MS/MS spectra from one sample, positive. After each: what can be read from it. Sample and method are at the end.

MsmsSpectrum(SpectrumId="S1", PrecursorMz=724.5271, mz=np.array([724.528, 361.274, 364.262, 583.508, 484.282, 203.178, 706.519, 279.269, 266.285, 269.228, 438.299, 330.278, 171.116, 722.227]), intensity=np.array([999, 571, 348, 220, 57, 33, 31, 27, 26, 25, 13, 9, 8, 8]), ann=["precursor", "C23H37O3+", "", "C39H67O3+", "C25H43NO6P+", "C15H23+", "C41H73NO6P+", "C19H35O+", "C18H36N+", "C20H29+", "", "", "", ""])
Call: Tentatively the lipid PE O-36:5 (C41H74NO7P, [M+H]+). Estimated probability 0.59. It comes off at 6.7 min.

MsmsSpectrum(SpectrumId="S2", PrecursorMz=802.5960, mz=np.array([784.585, 184.073, 185.076, 697.530]), intensity=np.array([999, 372, 13, 13]), ann=["C44H83NO8P+", "C5H15NO4P+", "", ""])
Call: Likely the lipid PC 36:2;O (C44H84NO9P, [M+H]+). A better scan would help confirm this. Estimated probability 0.70. It comes off at 5.2 min.

MsmsSpectrum(SpectrumId="S3", PrecursorMz=817.5471, mz=np.array([817.548, 219.174, 564.344, 782.509, 688.394, 632.333, 346.175, 744.455, 217.158, 260.164, 576.270, 163.111, 508.279, 179.106]), intensity=np.array([999, 623, 618, 326, 292, 204, 182, 175, 135, 48, 19, 18, 16, 16]), ann=["precursor", "C15H23O+", "C33H46N3O5+", "C48H68N3O6+", "C40H54N3O7+", "C36H46N3O7+", "C18H24N3O4+", "C44H62N3O7+", "C15H21O+", "C16H22NO2+", "", "", "", ""])
Call: Ion C48H73N4O7+, likely [M+NH4]+ of C48H69N3O7; structure open. Class: Benzene and substituted derivatives. Estimated probability 0.74. It comes off at 5.4 min.
Structure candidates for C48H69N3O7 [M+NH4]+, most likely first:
CC(C)(C)c1cc(Cn2c(=O)n(Cc3cc(C(C)(C)C)c(O)c(C(C)(C)C)c3)c(=O)n(C(O)c3cc(C(C)(C)C)c(O)c(C(C)(C)C)c3)c2=O)cc(C(C)(C)C)c1O (in silico): 0.12
CC(C)(C)c1cc(Cn2c(=O)n(Cc3cc(C(C)(C)C)c(O)c(C(C)(C)C)c3)c(=O)n(Cc3cc(C(C)(C)C)c(O)c(C(C)(C)CO)c3)c2=O)cc(C(C)(C)C)c1O (in silico): 0.04
something else: 0.84

MsmsSpectrum(SpectrumId="S4", PrecursorMz=790.5737, mz=np.array([790.573, 184.073, 649.520, 550.327, 788.056]), intensity=np.array([999, 183, 146, 8, 8]), ann=["precursor", "C5H15NO4P+", "", "C30H49NO6P+", ""])
Call: Likely the lipid PC O-38:7 (C46H80NO7P, [M+H]+). Estimated probability 0.86. It comes off at 6.5 min.

MsmsSpectrum(SpectrumId="S5", PrecursorMz=429.2398, mz=np.array([429.240, 165.090, 205.123, 233.158, 127.148, 189.126, 109.100, 163.109, 191.106, 247.166, 411.373, 179.107, 401.378, 215.140]), intensity=np.array([999, 506, 68, 29, 23, 22, 21, 21, 19, 17, 16, 16, 16, 12]), ann=["precursor", "C10H13O2+", "C13H17O2+", "", "C9H19+", "C13H17O+", "C8H13+", "", "", "", "", "", "", ""])
Call: Ion C24H38KO4+, likely [M+K]+ of C24H38O4; structure open. Class: Benzene and substituted derivatives. Another ion of the same compound would help confirm this. Estimated probability 0.76. It comes off at 5.3 min.

MsmsSpectrum(SpectrumId="S6", PrecursorMz=574.3388, mz=np.array([279.158, 149.022, 205.085, 574.338, 296.186]), intensity=np.array([999, 447, 374, 44, 28]), ann=["C16H23O4+", "C8H5O3+", "C12H13O3+", "precursor", ""])
Call: Best ion formula, uncertain: C32H48NO8+. Another ion of the same compound would help confirm this. Estimated probability 0.75. It comes off at 5.2 min.

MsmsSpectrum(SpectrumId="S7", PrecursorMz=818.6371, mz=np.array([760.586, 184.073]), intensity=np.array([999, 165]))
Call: Best ion formula, uncertain: C47H90NNaO6P+. Another ion of the same compound would help confirm this. Some main peaks are unassigned, so the spectrum may be mixed. It comes off at 6.7 min.

MsmsSpectrum(SpectrumId="S8", PrecursorMz=447.3835, mz=np.array([429.373, 165.090, 149.023, 430.377, 163.112, 401.345, 85.101, 205.119, 289.177, 166.094, 411.362, 191.106, 219.137, 71.086]), intensity=np.array([999, 161, 44, 28, 27, 24, 19, 17, 17, 15, 14, 14, 12, 12]), ann=["C29H49O2+", "C10H13O2+", "", "", "", "", "", "", "", "", "", "", "", ""])
Call: [M+H]+ of C29H50O3; a weak lead is Tocopherylquinone, CC1=C(C)C(=O)C(CCC(C)(O)CCCC(C)CCCC(C)CCCC(C)C)=C(C)C1=O or something close to it. Class: Prenol lipids. Estimated probability 0.57. It comes off at 5.5 min.
Structure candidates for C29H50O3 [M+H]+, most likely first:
Tocopherylquinone, CC1=C(C)C(=O)C(CCC(C)(O)CCCC(C)CCCC(C)CCCC(C)C)=C(C)C1=O: 0.57
Cc1c(O)c(C)c2c(c1CO)OC(C)(CCCC(C)CCCC(C)CCCC(C)C)CC2: 0.08
Cc1c(C)c2c(c(C)c1O)CCC(C)(CCCC(C)CCCC(C)CCCC(C)(C)O)O2: 0.07
13-hydroxy-alpha-tocopherol, Cc1c(C)c2c(c(C)c1O)CCC(C)(CCCC(C)CCCC(C)CCCC(C)CO)O2: 0.03
something else: 0.25

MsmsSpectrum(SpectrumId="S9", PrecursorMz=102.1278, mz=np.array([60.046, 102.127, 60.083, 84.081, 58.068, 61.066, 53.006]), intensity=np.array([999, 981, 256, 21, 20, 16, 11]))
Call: Best ion formula, uncertain: C6H16N+. It comes off at 5.5 min.

MsmsSpectrum(SpectrumId="S10", PrecursorMz=551.3267, mz=np.array([551.326, 439.203, 495.265, 383.142, 327.078, 437.809, 251.049]), intensity=np.array([999, 700, 540, 273, 179, 11, 7]), ann=["precursor", "C26H32O4P+", "C30H40O4P+", "C22H24O4P+", "C18H16O4P+", "", ""])
Call: [M+H]+ of C34H47O4P; best candidate, uncertain: bis(2,4-ditert-butylphenyl) phenyl phosphate, CC(C)(C)c1ccc(OP(=O)(Oc2ccccc2)Oc2ccc(C(C)(C)C)cc2C(C)(C)C)c(C(C)(C)C)c1. Class: Organic phosphoric acids and derivatives. Estimated probability 0.55. It comes off at 5.7 min.
Structure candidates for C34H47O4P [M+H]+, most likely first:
bis(2,4-ditert-butylphenyl) phenyl phosphate, CC(C)(C)c1ccc(OP(=O)(Oc2ccccc2)Oc2ccc(C(C)(C)C)cc2C(C)(C)C)c(C(C)(C)C)c1: 0.55
something else: 0.45

MsmsSpectrum(SpectrumId="S11", PrecursorMz=847.6900, mz=np.array([760.586, 184.073]), intensity=np.array([999, 112]), ann=["C42H83NO8P+", "C5H15NO4P+"])
Call: Likely the lipid PC 39:1 (C47H92NO8P, [M+NH4]+). A better scan would help confirm this. Estimated probability 0.79. It comes off at 6.7 min.

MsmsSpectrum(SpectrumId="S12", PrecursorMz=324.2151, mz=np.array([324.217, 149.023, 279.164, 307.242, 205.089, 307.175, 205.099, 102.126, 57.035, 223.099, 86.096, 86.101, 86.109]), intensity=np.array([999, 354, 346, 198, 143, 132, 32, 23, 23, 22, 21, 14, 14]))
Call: Best ion formula, uncertain: C18H30NO4+. A better scan would help confirm this. It comes off at 5.3 min.

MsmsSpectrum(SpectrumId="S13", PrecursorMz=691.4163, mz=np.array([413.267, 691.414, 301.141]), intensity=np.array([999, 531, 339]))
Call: Best ion formula, uncertain: C40H60NaO8+. A better scan would help confirm this. Estimated probability 0.90. It comes off at 5.2 min.

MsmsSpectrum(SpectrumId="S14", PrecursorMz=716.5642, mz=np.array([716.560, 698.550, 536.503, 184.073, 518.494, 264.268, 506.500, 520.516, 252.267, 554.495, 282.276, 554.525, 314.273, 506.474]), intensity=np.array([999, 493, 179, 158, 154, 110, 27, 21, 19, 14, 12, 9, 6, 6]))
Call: Precursor loses H2O to 698.550, C6H12O6 to 536.503. No formula scored well. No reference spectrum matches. It comes off at 6.1 min.

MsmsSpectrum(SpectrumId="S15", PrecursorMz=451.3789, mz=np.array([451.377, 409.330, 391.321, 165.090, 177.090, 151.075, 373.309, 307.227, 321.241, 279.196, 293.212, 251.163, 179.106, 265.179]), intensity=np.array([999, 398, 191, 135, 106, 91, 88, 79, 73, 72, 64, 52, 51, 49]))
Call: Precursor loses C3H6 to 409.330. Formula candidates: C28H51O4+ (score 0.80, explains 89%). Assuming C28H51O4+: assigned ions: 409.330 C25H45O4+, 391.321 C25H43O3+, 373.309 C25H41O2+, 321.241 C20H33O3+, 307.227 C19H31O3+, 293.212 C18H29O3+, 279.196 C17H27O3+, 265.179 C16H25O3+, 251.163 C15H23O3+, 179.106 C11H15O2+, 177.090 C11H13O2+, 165.090 C10H13O2+, 151.075 C9H11O2+. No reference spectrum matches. It comes off at 5.6 min.

MsmsSpectrum(SpectrumId="S16", PrecursorMz=461.3984, mz=np.array([461.399, 429.372, 419.351, 155.070, 401.368, 153.058, 387.372, 177.089, 411.353, 383.371, 191.142, 328.318, 235.166, 233.149]), intensity=np.array([999, 272, 249, 84, 64, 62, 59, 52, 49, 40, 38, 37, 32, 24]), ann=["precursor", "C29H49O2+", "C27H47O3+", "C8H11O3+", "", "", "", "", "", "", "C13H19O+", "", "", ""])
Call: Ion C30H53O3+, likely [M+H]+ of C30H52O3; structure open. Estimated probability 0.71. It comes off at 5.2 min.
Structure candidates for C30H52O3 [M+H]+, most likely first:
Schleicherastatin 1, CCC(CC(O)C(C)C1CCC2C3C(OC)C=C4CC(O)CCC4(C)C3CCC12C)C(C)C: 0.22
COC1CCC(C)C2CCC3(C)C(C(C)CCCC(C)C)CCC3C2C=CCCOC(=O)C1: 0.08
COC1(OC)CCC2(C)C(C1)C(=O)CC1C2CCC2(C)C(C(C)CCC(C)C(C)C)CCC12: 0.06
methyl 4-docosoxybenzoate, CCCCCCCCCCCCCCCCCCCCCCOc1ccc(C(=O)OC)cc1: 0.03
something else: 0.61

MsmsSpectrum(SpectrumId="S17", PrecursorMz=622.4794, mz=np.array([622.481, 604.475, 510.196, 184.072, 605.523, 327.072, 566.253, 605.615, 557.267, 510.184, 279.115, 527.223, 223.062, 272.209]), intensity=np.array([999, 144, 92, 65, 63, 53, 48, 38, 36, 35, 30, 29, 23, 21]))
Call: Best ion formula, uncertain: C33H69NO7P+. It comes off at 5.6 min.

MsmsSpectrum(SpectrumId="S18", PrecursorMz=698.4991, mz=np.array([681.473, 698.500, 547.399, 413.326, 529.388, 267.267, 119.085, 638.157, 680.551, 135.081, 395.316, 518.500, 561.377, 594.167]), intensity=np.array([999, 780, 730, 446, 262, 134, 127, 51, 29, 25, 21, 15, 12, 12]), ann=["C42H65O7+", "precursor", "C33H55O6+", "C24H45O5+", "C33H53O5+", "C18H35O+", "C9H11+", "", "", "", "", "", "", ""])
Call: Best ion formula, uncertain: C42H68NO7+. Estimated probability 0.64. It comes off at 5.9 min.
Structure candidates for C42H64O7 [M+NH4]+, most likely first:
CCCCCCCCCCCCCCCCCC(=O)OCC(O)C1OC(c2ccc(C)c(C)c2)OC2COC(c3ccc(C)c(C)c3)OC21: 0.23
something else: 0.77

MsmsSpectrum(SpectrumId="S19", PrecursorMz=759.6120, mz=np.array([701.558, 184.072]), intensity=np.array([999, 197]), ann=["C42H79NaO4P+", ""])
Call: Best ion formula, uncertain: C44H85N2NaO4P+. A better scan would help confirm this. Estimated probability 0.71. It comes off at 5.4 min.

MsmsSpectrum(SpectrumId="S20", PrecursorMz=876.5535, mz=np.array([876.552, 693.484, 817.478, 778.539, 873.764]), intensity=np.array([999, 127, 127, 6, 6]), ann=["precursor", "", "C47H71NaO8P+", "", ""])
Call: Likely the lipid PC 42:10 (C50H80NO8P, [M+Na]+). A better scan would help confirm this. Estimated probability 0.83. It comes off at 5.7 min.

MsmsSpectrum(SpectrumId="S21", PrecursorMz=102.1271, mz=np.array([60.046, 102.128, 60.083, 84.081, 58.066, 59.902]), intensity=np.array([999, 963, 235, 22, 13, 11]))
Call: Best ion formula, uncertain: C6H16N+. It comes off at 6.5 min.

MsmsSpectrum(SpectrumId="S22", PrecursorMz=670.4662, mz=np.array([653.443, 670.469, 119.086, 519.368, 385.295, 533.349]), intensity=np.array([999, 464, 217, 53, 33, 27]), ann=["C40H61O7+", "precursor", "C9H11+", "C31H51O6+", "", ""])
Call: Ion C40H64NO7+, likely [M+NH4]+ of C40H60O7; structure open. Estimated probability 0.79. It comes off at 5.4 min.
Structure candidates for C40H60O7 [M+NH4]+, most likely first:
CCCCCCCCCCCCCCCCCC(=O)OCC(O)C1OC(c2ccc(C)cc2)OC2COC(c3ccc(C)cc3)OC21: 0.30
CCCCCCCCCCCCCCCCCC(=O)OCC(O)C1OC(c2ccc(C)c(C)c2)OC2COC(c3ccccc3)OC21 (in silico): 0.03
CCCCCCCCCCCCCCCC(=O)OCC(O)C1OC(c2ccc(CC)cc2)OC2COC(c3ccc(CC)cc3)OC21 (in silico): 0.03
something else: 0.64

MsmsSpectrum(SpectrumId="S23", PrecursorMz=700.5326, mz=np.array([700.524, 337.272, 364.260, 559.510, 460.287, 537.491, 279.270, 441.330, 682.529, 313.266, 438.299, 135.118, 683.487, 266.277]), intensity=np.array([999, 408, 173, 123, 35, 33, 11, 11, 9, 9, 8, 8, 7, 6]), ann=["precursor", "C21H37O3+", "C18H39NO4P+", "C37H67O3+", "", "", "", "", "", "", "", "", "", ""])
Call: Tentatively the lipid PE O-34:3 (C39H74NO7P, [M+H]+). Estimated probability 0.58. It comes off at 6.8 min.

MsmsSpectrum(SpectrumId="S24", PrecursorMz=487.4156, mz=np.array([487.413, 427.355, 165.091, 203.107, 445.367, 429.375, 177.092, 191.108, 151.077, 399.328, 189.089, 179.068, 263.167, 231.137]), intensity=np.array([999, 485, 256, 190, 129, 77, 65, 57, 56, 51, 50, 49, 47, 47]), ann=["precursor", "C29H47O2+", "C10H13O2+", "C13H15O2+", "C29H49O3+", "", "C11H13O2+", "", "", "C27H43O2+", "C12H13O2+", "", "", "C15H19O2+"])
Call: Best ion formula, uncertain: C32H55O3+. Estimated probability 0.53. It comes off at 5.9 min.
Structure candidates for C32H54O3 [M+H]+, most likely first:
C=CCOCc1c(O)c(C)c(C)c2c1CCC(C)(CCCC(C)CCCC(C)CCCC(C)C)O2: 0.08
Cc1c(C)c2c(c(C)c1OCC1CO1)CCC(C)(CCCC(C)CCCC(C)CCCC(C)C)O2: 0.08
Cc1c(C)c2c(c(C)c1O)CC(OC1CC1)C(C)(CCCC(C)CCCC(C)CCCC(C)C)O2: 0.04
Cc1c(C)c2c(c(C)c1O)CC(C1(C)CO1)C(C)(CCCC(C)CCCC(C)CCCC(C)C)O2: 0.03
something else: 0.77

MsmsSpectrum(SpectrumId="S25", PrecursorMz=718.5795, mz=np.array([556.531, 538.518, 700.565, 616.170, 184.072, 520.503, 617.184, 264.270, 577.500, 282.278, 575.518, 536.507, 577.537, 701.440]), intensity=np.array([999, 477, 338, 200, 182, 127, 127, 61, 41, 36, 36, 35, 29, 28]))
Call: Tentatively the lipid HexCer 34:1;O3 (C40H77NO9, [M+H]+). What was isolated is the M+2 isotope of that ion. Estimated probability 0.59. It comes off at 6.0 min.

MsmsSpectrum(SpectrumId="S26", PrecursorMz=826.5933, mz=np.array([808.585, 767.460, 643.470, 184.073, 621.486]), intensity=np.array([999, 598, 596, 219, 39]), ann=["C46H83NO8P+", "", "C36H68O7P+", "C5H15NO4P+", ""])
Call: Tentatively the lipid PC 38:4;O (C46H84NO9P, [M+H]+). A better scan would help confirm this. Estimated probability 0.59. It comes off at 5.5 min.

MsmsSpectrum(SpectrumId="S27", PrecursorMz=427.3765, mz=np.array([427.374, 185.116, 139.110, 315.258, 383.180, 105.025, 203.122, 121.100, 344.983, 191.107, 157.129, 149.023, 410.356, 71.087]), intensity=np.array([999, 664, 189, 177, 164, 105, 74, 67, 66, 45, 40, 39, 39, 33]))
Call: Low-mass fragments fit 121.100 C9H13+. Formula candidates: C26H51O4+ (score 0.14, explains 28%). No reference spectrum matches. It comes off at 5.6 min.

MsmsSpectrum(SpectrumId="S28", PrecursorMz=686.4647, mz=np.array([391.283, 279.158, 149.023, 686.462, 205.086, 167.032, 408.307, 113.133, 261.148, 616.197, 645.310, 296.183, 618.178, 369.337]), intensity=np.array([999, 337, 263, 129, 83, 60, 50, 37, 34, 29, 21, 19, 17, 12]), ann=["C24H39O4+", "C16H23O4+", "C8H5O3+", "precursor", "C12H13O3+", "", "", "", "", "", "", "", "", ""])
Call: Best ion formula, uncertain: C40H64NO8+. Another ion of the same compound would help confirm this. Estimated probability 0.70. It comes off at 5.3 min.

MsmsSpectrum(SpectrumId="S29", PrecursorMz=801.5533, mz=np.array([219.173, 801.550, 784.524, 728.464, 203.142, 220.144, 220.029, 798.997, 672.399, 220.257, 566.358, 219.792, 616.337, 560.276]), intensity=np.array([999, 578, 463, 147, 82, 70, 65, 45, 40, 35, 35, 33, 31, 23]), ann=["C15H23O+", "precursor", "C48H70N3O6+", "C44H62N3O6+", "C14H19O+", "C12H18N3O+", "", "", "C40H54N3O6+", "", "", "", "", ""])
Call: [M+NH4]+ of C48H69N3O6; best candidate, uncertain: Irganox 3114, CC(C)(C)c1cc(Cn2c(=O)n(Cc3cc(C(C)(C)C)c(O)c(C(C)(C)C)c3)c(=O)n(Cc3cc(C(C)(C)C)c(O)c(C(C)(C)C)c3)c2=O)cc(C(C)(C)C)c1O. Class: Benzene and substituted derivatives. Estimated probability 0.66. It comes off at 5.7 min.
Structure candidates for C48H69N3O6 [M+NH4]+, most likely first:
Irganox 3114, CC(C)(C)c1cc(Cn2c(=O)n(Cc3cc(C(C)(C)C)c(O)c(C(C)(C)C)c3)c(=O)n(Cc3cc(C(C)(C)C)c(O)c(C(C)(C)C)c3)c2=O)cc(C(C)(C)C)c1O: 0.66
something else: 0.34

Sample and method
Source: Mus musculus
Study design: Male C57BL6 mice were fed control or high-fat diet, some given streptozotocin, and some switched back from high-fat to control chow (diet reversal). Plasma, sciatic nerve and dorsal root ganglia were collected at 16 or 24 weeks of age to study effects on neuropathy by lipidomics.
Strain: C57BL/6
Material: plasma
Time: 24 weeks of age
Treatment: high-fat diet
Dataset: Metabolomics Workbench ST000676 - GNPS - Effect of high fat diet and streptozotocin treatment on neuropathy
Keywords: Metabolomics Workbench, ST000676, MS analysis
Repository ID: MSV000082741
